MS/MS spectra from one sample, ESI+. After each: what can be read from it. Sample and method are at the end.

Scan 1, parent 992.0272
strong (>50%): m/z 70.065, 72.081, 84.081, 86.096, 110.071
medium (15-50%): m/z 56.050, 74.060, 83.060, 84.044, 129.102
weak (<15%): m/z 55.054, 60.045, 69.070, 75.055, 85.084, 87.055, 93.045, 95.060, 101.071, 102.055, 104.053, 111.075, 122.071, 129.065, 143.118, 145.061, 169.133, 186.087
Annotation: Small ions: 145.061 C5H9N2O3+, 143.118 C7H15N2O+, 129.102 C6H13N2O+, 129.065 C5H9N2O2+, 122.071 C6H8N3+, 110.071 C5H8N3+, 101.071 C4H9N2O+, 93.045 C5H5N2+, 87.055 C3H7N2O+, 86.096 C5H12N+, 84.081 C5H10N+, 84.044 C4H6NO+, 83.060 C4H7N2+, 74.060 C3H8NO+, 72.081 C4H10N+, 70.065 C4H8N+, 69.070 C5H9+, 60.045 C2H6NO+, 56.050 C3H6N+, 55.054 C4H7+. Commonly read as 110.071 (histidine immonium), 86.096 (leucine or isoleucine immonium), 84.081 (lysine or pipecolate immonium), though other structures fit. tR 4.2 min.

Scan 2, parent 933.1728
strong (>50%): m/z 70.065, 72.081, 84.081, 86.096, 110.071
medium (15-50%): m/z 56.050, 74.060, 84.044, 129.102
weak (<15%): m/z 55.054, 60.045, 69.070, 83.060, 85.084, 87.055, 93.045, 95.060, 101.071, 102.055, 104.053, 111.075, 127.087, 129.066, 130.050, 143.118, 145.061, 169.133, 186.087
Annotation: Small ions: 145.061 C5H9N2O3+, 143.118 C7H15N2O+, 130.050 C5H8NO3+, 129.102 C6H13N2O+, 129.066 C5H9N2O2+, 110.071 C5H8N3+, 102.055 C4H8NO2+, 101.071 C4H9N2O+, 93.045 C5H5N2+, 87.055 C3H7N2O+, 86.096 C5H12N+, 84.081 C5H10N+, 84.044 C4H6NO+, 83.060 C4H7N2+, 74.060 C3H8NO+, 72.081 C4H10N+, 70.065 C4H8N+, 69.070 C5H9+, 60.045 C2H6NO+, 56.050 C3H6N+, 55.054 C4H7+. Commonly read as 110.071 (histidine immonium), 86.096 (leucine or isoleucine immonium), 84.081 (lysine or pipecolate immonium), though other structures fit. tR 4.1 min.

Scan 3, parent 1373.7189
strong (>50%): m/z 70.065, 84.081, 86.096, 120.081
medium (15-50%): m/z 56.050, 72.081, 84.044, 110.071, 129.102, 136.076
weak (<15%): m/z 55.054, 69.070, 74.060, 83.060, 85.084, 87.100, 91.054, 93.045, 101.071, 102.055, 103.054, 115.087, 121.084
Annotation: Small ions: 136.076 C8H10NO+, 129.102 C6H13N2O+, 120.081 C8H10N+, 115.087 C5H11N2O+, 110.071 C5H8N3+, 103.054 C8H7+, 102.055 C4H8NO2+, 93.045 C5H5N2+, 91.054 C7H7+, 86.096 C5H12N+, 84.081 C5H10N+, 84.044 C4H6NO+, 83.060 C4H7N2+, 74.060 C3H8NO+, 72.081 C4H10N+, 70.065 C4H8N+, 56.050 C3H6N+, 55.054 C4H7+. Commonly read as 136.076 (tyrosine immonium), 120.081 (phenylalanine immonium), 110.071 (histidine immonium), though other structures fit. tR 4.9 min.

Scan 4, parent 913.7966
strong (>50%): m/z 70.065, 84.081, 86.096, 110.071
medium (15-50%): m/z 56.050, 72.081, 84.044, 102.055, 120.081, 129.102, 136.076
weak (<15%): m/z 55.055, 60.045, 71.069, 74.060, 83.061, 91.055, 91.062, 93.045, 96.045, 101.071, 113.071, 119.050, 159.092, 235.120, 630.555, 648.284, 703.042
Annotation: Small ions: 136.076 C8H10NO+, 129.102 C6H13N2O+, 120.081 C8H10N+, 113.071 C5H9N2O+, 110.071 C5H8N3+, 102.055 C4H8NO2+, 101.071 C4H9N2O+, 91.055 C7H7+, 86.096 C5H12N+, 84.081 C5H10N+, 84.044 C4H6NO+, 83.061 C4H7N2+, 74.060 C3H8NO+, 72.081 C4H10N+, 70.065 C4H8N+, 60.045 C2H6NO+, 56.050 C3H6N+, 55.055 C4H7+. Commonly read as 136.076 (tyrosine immonium), 120.081 (phenylalanine immonium), 110.071 (histidine immonium), though other structures fit. tR 4.8 min.

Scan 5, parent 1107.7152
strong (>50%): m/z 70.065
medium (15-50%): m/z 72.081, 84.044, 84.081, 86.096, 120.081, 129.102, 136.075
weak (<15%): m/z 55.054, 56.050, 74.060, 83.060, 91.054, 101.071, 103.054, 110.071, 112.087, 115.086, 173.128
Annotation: Small ions: 136.075 C8H10NO+, 129.102 C6H13N2O+, 120.081 C8H10N+, 115.086 C5H11N2O+, 112.087 C5H10N3+, 110.071 C5H8N3+, 103.054 C8H7+, 101.071 C4H9N2O+, 86.096 C5H12N+, 84.081 C5H10N+, 84.044 C4H6NO+, 74.060 C3H8NO+, 72.081 C4H10N+, 70.065 C4H8N+, 56.050 C3H6N+. Commonly read as 136.075 (tyrosine immonium), 120.081 (phenylalanine immonium), 86.096 (leucine or isoleucine immonium), though other structures fit. tR 4.8 min.

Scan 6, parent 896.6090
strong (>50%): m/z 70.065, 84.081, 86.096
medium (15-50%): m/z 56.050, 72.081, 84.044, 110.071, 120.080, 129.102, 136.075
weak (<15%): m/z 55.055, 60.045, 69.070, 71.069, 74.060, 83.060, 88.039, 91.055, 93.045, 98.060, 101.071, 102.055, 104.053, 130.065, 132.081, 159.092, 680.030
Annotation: Small ions: 159.092 C10H11N2+, 136.075 C8H10NO+, 130.065 C9H8N+, 129.102 C6H13N2O+, 120.080 C8H10N+, 110.071 C5H8N3+, 102.055 C4H8NO2+, 101.071 C4H9N2O+, 93.045 C5H5N2+, 91.055 C7H7+, 88.039 C3H6NO2+, 86.096 C5H12N+, 84.081 C5H10N+, 84.044 C4H6NO+, 83.060 C4H7N2+, 74.060 C3H8NO+, 72.081 C4H10N+, 70.065 C4H8N+, 69.070 C5H9+, 60.045 C2H6NO+, 56.050 C3H6N+, 55.055 C4H7+. Commonly read as 136.075 (tyrosine immonium), 120.080 (phenylalanine immonium), 110.071 (histidine immonium), though other structures fit. tR 5.0 min.

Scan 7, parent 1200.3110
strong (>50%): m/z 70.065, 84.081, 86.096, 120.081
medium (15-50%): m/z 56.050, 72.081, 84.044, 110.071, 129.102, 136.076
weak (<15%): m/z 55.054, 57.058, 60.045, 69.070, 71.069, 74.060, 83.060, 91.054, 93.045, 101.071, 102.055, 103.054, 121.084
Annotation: Small ions: 136.076 C8H10NO+, 129.102 C6H13N2O+, 120.081 C8H10N+, 110.071 C5H8N3+, 103.054 C8H7+, 102.055 C4H8NO2+, 101.071 C4H9N2O+, 93.045 C5H5N2+, 91.054 C7H7+, 86.096 C5H12N+, 84.081 C5H10N+, 84.044 C4H6NO+, 83.060 C4H7N2+, 74.060 C3H8NO+, 72.081 C4H10N+, 70.065 C4H8N+, 69.070 C5H9+, 56.050 C3H6N+, 55.054 C4H7+. Commonly read as 136.076 (tyrosine immonium), 120.081 (phenylalanine immonium), 110.071 (histidine immonium), though other structures fit. tR 4.9 min.

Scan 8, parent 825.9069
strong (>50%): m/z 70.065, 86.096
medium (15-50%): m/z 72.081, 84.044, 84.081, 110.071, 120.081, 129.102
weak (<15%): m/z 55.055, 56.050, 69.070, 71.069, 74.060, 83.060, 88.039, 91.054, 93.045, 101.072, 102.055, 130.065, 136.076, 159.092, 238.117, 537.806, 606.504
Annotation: Small ions: 159.092 C10H11N2+, 130.065 C9H8N+, 129.102 C6H13N2O+, 120.081 C8H10N+, 110.071 C5H8N3+, 102.055 C4H8NO2+, 91.054 C7H7+, 86.096 C5H12N+, 84.081 C5H10N+, 84.044 C4H6NO+, 83.060 C4H7N2+, 72.081 C4H10N+, 70.065 C4H8N+, 69.070 C5H9+, 56.050 C3H6N+, 55.055 C4H7+. Commonly read as 120.081 (phenylalanine immonium), 110.071 (histidine immonium), 86.096 (leucine or isoleucine immonium), though other structures fit. tR 5.1 min.

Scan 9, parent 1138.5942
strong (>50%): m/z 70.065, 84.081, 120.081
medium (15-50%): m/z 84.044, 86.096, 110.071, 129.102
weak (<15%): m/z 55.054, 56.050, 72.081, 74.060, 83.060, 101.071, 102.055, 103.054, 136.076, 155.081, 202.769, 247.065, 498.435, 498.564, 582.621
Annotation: Small ions: 136.076 C8H10NO+, 129.102 C6H13N2O+, 120.081 C8H10N+, 110.071 C5H8N3+, 103.054 C8H7+, 102.055 C4H8NO2+, 101.071 C4H9N2O+, 86.096 C5H12N+, 84.081 C5H10N+, 84.044 C4H6NO+, 83.060 C4H7N2+, 72.081 C4H10N+, 70.065 C4H8N+, 56.050 C3H6N+, 55.054 C4H7+. Commonly read as 120.081 (phenylalanine immonium), 110.071 (histidine immonium), 86.096 (leucine or isoleucine immonium), though other structures fit. tR 4.8 min.

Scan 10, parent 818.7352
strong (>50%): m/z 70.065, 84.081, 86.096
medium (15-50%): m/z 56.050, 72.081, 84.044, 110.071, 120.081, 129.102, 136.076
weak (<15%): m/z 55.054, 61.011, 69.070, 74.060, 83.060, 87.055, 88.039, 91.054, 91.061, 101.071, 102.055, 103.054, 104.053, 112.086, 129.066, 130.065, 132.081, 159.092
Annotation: Small ions: 159.092 C10H11N2+, 136.076 C8H10NO+, 132.081 C9H10N+, 130.065 C9H8N+, 129.102 C6H13N2O+, 120.081 C8H10N+, 110.071 C5H8N3+, 103.054 C8H7+, 102.055 C4H8NO2+, 91.054 C7H7+, 86.096 C5H12N+, 84.081 C5H10N+, 84.044 C4H6NO+, 83.060 C4H7N2+, 74.060 C3H8NO+, 72.081 C4H10N+, 70.065 C4H8N+, 69.070 C5H9+, 56.050 C3H6N+, 55.054 C4H7+. Commonly read as 136.076 (tyrosine immonium), 120.081 (phenylalanine immonium), 110.071 (histidine immonium), though other structures fit. tR 5.0 min.

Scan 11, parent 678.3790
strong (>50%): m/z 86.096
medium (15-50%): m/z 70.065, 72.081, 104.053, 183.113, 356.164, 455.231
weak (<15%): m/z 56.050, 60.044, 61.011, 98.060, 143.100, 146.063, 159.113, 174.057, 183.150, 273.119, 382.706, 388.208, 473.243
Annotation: Small ions: 98.060 C5H8NO+, 86.096 C5H12N+, 72.081 C4H10N+, 70.065 C4H8N+, 60.044 C2H6NO+, 56.050 C3H6N+. Commonly read as 86.096 (leucine or isoleucine immonium), 70.065 (proline immonium), though other structures fit. tR 4.8 min.

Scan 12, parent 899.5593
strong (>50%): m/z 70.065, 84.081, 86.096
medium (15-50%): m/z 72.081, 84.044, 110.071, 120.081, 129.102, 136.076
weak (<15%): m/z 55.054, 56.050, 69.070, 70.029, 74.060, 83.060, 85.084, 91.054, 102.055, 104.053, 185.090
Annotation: Small ions: 136.076 C8H10NO+, 129.102 C6H13N2O+, 120.081 C8H10N+, 110.071 C5H8N3+, 102.055 C4H8NO2+, 91.054 C7H7+, 86.096 C5H12N+, 84.081 C5H10N+, 84.044 C4H6NO+, 83.060 C4H7N2+, 74.060 C3H8NO+, 72.081 C4H10N+, 70.065 C4H8N+, 69.070 C5H9+, 56.050 C3H6N+, 55.054 C4H7+. Commonly read as 136.076 (tyrosine immonium), 120.081 (phenylalanine immonium), 110.071 (histidine immonium), though other structures fit. tR 4.8 min.

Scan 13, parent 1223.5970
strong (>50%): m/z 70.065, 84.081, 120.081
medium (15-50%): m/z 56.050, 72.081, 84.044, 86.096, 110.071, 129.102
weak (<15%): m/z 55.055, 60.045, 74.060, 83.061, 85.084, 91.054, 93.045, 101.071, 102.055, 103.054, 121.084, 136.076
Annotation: Small ions: 129.102 C6H13N2O+, 120.081 C8H10N+, 110.071 C5H8N3+, 103.054 C8H7+, 102.055 C4H8NO2+, 93.045 C5H5N2+, 91.054 C7H7+, 86.096 C5H12N+, 84.081 C5H10N+, 84.044 C4H6NO+, 83.061 C4H7N2+, 72.081 C4H10N+, 70.065 C4H8N+, 56.050 C3H6N+, 55.055 C4H7+. Commonly read as 120.081 (phenylalanine immonium), 110.071 (histidine immonium), 86.096 (leucine or isoleucine immonium), though other structures fit. tR 4.9 min.

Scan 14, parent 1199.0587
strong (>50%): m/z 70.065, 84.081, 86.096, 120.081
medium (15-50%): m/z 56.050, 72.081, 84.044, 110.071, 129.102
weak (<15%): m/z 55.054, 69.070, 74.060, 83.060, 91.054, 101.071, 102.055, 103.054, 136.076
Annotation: Small ions: 136.076 C8H10NO+, 129.102 C6H13N2O+, 120.081 C8H10N+, 110.071 C5H8N3+, 103.054 C8H7+, 102.055 C4H8NO2+, 101.071 C4H9N2O+, 91.054 C7H7+, 86.096 C5H12N+, 84.081 C5H10N+, 84.044 C4H6NO+, 83.060 C4H7N2+, 72.081 C4H10N+, 70.065 C4H8N+, 69.070 C5H9+, 56.050 C3H6N+, 55.054 C4H7+. Commonly read as 120.081 (phenylalanine immonium), 110.071 (histidine immonium), 86.096 (leucine or isoleucine immonium), though other structures fit. tR 4.9 min.

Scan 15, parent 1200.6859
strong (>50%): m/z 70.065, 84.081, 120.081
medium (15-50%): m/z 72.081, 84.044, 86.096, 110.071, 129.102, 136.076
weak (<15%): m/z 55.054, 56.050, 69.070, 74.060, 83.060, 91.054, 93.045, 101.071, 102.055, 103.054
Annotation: Small ions: 136.076 C8H10NO+, 129.102 C6H13N2O+, 120.081 C8H10N+, 110.071 C5H8N3+, 103.054 C8H7+, 102.055 C4H8NO2+, 101.071 C4H9N2O+, 93.045 C5H5N2+, 91.054 C7H7+, 86.096 C5H12N+, 84.081 C5H10N+, 84.044 C4H6NO+, 83.060 C4H7N2+, 74.060 C3H8NO+, 72.081 C4H10N+, 70.065 C4H8N+, 56.050 C3H6N+, 55.054 C4H7+. Commonly read as 136.076 (tyrosine immonium), 120.081 (phenylalanine immonium), 110.071 (histidine immonium), though other structures fit. tR 4.8 min.

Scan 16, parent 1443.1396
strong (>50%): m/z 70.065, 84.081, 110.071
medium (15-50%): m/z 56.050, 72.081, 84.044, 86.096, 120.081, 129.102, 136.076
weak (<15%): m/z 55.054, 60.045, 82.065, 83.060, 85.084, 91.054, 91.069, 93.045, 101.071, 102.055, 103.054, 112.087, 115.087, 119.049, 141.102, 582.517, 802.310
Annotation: Small ions: 136.076 C8H10NO+, 129.102 C6H13N2O+, 120.081 C8H10N+, 115.087 C5H11N2O+, 110.071 C5H8N3+, 103.054 C8H7+, 101.071 C4H9N2O+, 93.045 C5H5N2+, 91.054 C7H7+, 86.096 C5H12N+, 84.081 C5H10N+, 84.044 C4H6NO+, 83.060 C4H7N2+, 72.081 C4H10N+, 70.065 C4H8N+, 60.045 C2H6NO+, 56.050 C3H6N+, 55.054 C4H7+. Commonly read as 136.076 (tyrosine immonium), 120.081 (phenylalanine immonium), 110.071 (histidine immonium), though other structures fit. tR 4.8 min.

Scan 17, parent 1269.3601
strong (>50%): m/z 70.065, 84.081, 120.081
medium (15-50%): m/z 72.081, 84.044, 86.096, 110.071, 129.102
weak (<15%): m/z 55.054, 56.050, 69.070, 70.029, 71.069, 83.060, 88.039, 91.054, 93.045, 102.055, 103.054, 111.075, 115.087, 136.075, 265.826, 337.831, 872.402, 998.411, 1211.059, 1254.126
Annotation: Small ions: 136.075 C8H10NO+, 129.102 C6H13N2O+, 120.081 C8H10N+, 115.087 C5H11N2O+, 110.071 C5H8N3+, 103.054 C8H7+, 102.055 C4H8NO2+, 91.054 C7H7+, 88.039 C3H6NO2+, 86.096 C5H12N+, 84.081 C5H10N+, 84.044 C4H6NO+, 83.060 C4H7N2+, 72.081 C4H10N+, 70.065 C4H8N+, 69.070 C5H9+, 56.050 C3H6N+, 55.054 C4H7+. Commonly read as 120.081 (phenylalanine immonium), 110.071 (histidine immonium), 86.096 (leucine or isoleucine immonium), though other structures fit. tR 4.9 min.

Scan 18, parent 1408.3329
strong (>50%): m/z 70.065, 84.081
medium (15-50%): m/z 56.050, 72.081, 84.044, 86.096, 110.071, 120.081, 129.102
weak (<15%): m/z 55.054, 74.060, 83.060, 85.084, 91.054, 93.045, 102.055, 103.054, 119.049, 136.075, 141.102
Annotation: Small ions: 136.075 C8H10NO+, 129.102 C6H13N2O+, 120.081 C8H10N+, 110.071 C5H8N3+, 103.054 C8H7+, 93.045 C5H5N2+, 91.054 C7H7+, 86.096 C5H12N+, 84.081 C5H10N+, 84.044 C4H6NO+, 83.060 C4H7N2+, 72.081 C4H10N+, 70.065 C4H8N+, 56.050 C3H6N+. Commonly read as 120.081 (phenylalanine immonium), 110.071 (histidine immonium), 86.096 (leucine or isoleucine immonium), though other structures fit. tR 4.9 min.

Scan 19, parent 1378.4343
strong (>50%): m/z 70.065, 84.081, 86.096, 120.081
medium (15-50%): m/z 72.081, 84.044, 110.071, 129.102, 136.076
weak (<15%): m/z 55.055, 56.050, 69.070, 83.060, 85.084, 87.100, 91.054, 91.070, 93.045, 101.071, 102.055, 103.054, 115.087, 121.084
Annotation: Small ions: 136.076 C8H10NO+, 129.102 C6H13N2O+, 120.081 C8H10N+, 110.071 C5H8N3+, 103.054 C8H7+, 102.055 C4H8NO2+, 93.045 C5H5N2+, 91.054 C7H7+, 86.096 C5H12N+, 84.081 C5H10N+, 84.044 C4H6NO+, 83.060 C4H7N2+, 72.081 C4H10N+, 70.065 C4H8N+, 56.050 C3H6N+, 55.055 C4H7+. Commonly read as 136.076 (tyrosine immonium), 120.081 (phenylalanine immonium), 110.071 (histidine immonium), though other structures fit. tR 4.9 min.

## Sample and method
Sample origin: Mus musculus
Instrument: Q Exactive
Study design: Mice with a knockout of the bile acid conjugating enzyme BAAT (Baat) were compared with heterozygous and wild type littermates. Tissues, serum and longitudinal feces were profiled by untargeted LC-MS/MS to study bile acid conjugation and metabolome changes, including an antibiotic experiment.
Genotype: Baat knockout
Material: kidney
Extract: 70% methanol
Title: BAAT knockout mouse metabolome
Repository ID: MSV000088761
